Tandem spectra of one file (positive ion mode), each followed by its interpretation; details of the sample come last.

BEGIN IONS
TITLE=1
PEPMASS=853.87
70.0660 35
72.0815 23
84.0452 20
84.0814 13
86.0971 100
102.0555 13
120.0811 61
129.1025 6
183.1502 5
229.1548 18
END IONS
By mass alone: 129.1025 C6H13N2O+, 102.0555 C4H8NO2+, 86.0971 C5H12N+, 84.0814 C5H10N+, 84.0452 C4H6NO+, 72.0815 C4H10N+, 70.0660 C4H8N+. Often a marker: 86.0971 (leucine or isoleucine immonium), 84.0452 (glutamate or glutamine fragment), 70.0660 (proline immonium); isomers are possible. Formula: undetermined. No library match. Retention time: 10.4 min.

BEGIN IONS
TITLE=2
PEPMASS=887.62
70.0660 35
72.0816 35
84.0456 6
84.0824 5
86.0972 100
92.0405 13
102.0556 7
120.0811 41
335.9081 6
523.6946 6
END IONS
By mass alone: 102.0556 C4H8NO2+, 86.0972 C5H12N+, 72.0816 C4H10N+, 70.0660 C4H8N+. Often a marker: 86.0972 (leucine or isoleucine immonium), 70.0660 (proline immonium); isomers are possible. Formula: undetermined. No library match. Retention time: 10.4 min.

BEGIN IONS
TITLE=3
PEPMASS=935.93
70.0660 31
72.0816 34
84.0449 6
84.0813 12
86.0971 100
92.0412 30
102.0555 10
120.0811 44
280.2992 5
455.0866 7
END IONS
By mass alone: 102.0555 C4H8NO2+, 86.0971 C5H12N+, 84.0813 C5H10N+, 84.0449 C4H6NO+, 72.0816 C4H10N+, 70.0660 C4H8N+. Often a marker: 86.0971 (leucine or isoleucine immonium), 70.0660 (proline immonium); isomers are possible. Formula: undetermined. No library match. Retention time: 10.4 min.

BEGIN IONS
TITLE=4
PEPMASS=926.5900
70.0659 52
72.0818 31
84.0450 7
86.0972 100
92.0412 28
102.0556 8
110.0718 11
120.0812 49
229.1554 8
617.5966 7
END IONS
By mass alone: 102.0556 C4H8NO2+, 86.0972 C5H12N+, 84.0450 C4H6NO+, 70.0659 C4H8N+. Often a marker: 86.0972 (leucine or isoleucine immonium), 70.0659 (proline immonium); isomers are possible. Formula: undetermined. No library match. Retention time: 10.4 min.

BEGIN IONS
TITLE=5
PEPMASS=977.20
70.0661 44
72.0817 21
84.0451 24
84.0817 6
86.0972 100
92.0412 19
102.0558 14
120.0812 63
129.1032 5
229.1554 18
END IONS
By mass alone: 129.1032 C6H13N2O+, 102.0558 C4H8NO2+, 86.0972 C5H12N+, 84.0817 C5H10N+, 84.0451 C4H6NO+, 72.0817 C4H10N+, 70.0661 C4H8N+. Often a marker: 86.0972 (leucine or isoleucine immonium), 84.0451 (glutamate or glutamine fragment), 70.0661 (proline immonium); isomers are possible. Formula: undetermined. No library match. Retention time: 10.4 min.

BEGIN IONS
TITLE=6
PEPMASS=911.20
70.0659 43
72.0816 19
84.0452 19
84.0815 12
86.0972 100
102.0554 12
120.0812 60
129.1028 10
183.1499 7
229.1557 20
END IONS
By mass alone: 129.1028 C6H13N2O+, 102.0554 C4H8NO2+, 86.0972 C5H12N+, 84.0815 C5H10N+, 84.0452 C4H6NO+, 72.0816 C4H10N+, 70.0659 C4H8N+. Often a marker: 86.0972 (leucine or isoleucine immonium), 84.0452 (glutamate or glutamine fragment), 70.0659 (proline immonium); isomers are possible. Formula: undetermined. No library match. Retention time: 10.4 min.

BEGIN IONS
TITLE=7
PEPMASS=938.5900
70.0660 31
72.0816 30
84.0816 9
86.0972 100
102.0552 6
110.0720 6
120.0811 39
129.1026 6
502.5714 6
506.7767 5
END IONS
By mass alone: 129.1026 C6H13N2O+, 102.0552 C4H8NO2+, 86.0972 C5H12N+, 84.0816 C5H10N+, 72.0816 C4H10N+, 70.0660 C4H8N+. Often a marker: 86.0972 (leucine or isoleucine immonium), 70.0660 (proline immonium); isomers are possible. Formula: undetermined. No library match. Retention time: 10.4 min.

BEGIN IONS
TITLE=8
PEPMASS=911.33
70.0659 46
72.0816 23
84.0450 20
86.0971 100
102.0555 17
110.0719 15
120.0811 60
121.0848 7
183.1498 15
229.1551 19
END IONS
By mass alone: 102.0555 C4H8NO2+, 86.0971 C5H12N+, 84.0450 C4H6NO+, 72.0816 C4H10N+, 70.0659 C4H8N+. Often a marker: 86.0971 (leucine or isoleucine immonium), 84.0450 (glutamate or glutamine fragment), 70.0659 (proline immonium); isomers are possible. Formula: undetermined. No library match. Retention time: 10.4 min.

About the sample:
Organism: Nostoc punctiforme
Mass spectrometer: Q Exactive
Preparation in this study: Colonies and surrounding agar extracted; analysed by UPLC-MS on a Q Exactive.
Genotype: wild type
Strain: ATCC 29133 (PCC 73102)
Data set: Nostoc punctiforme ATCC 29133
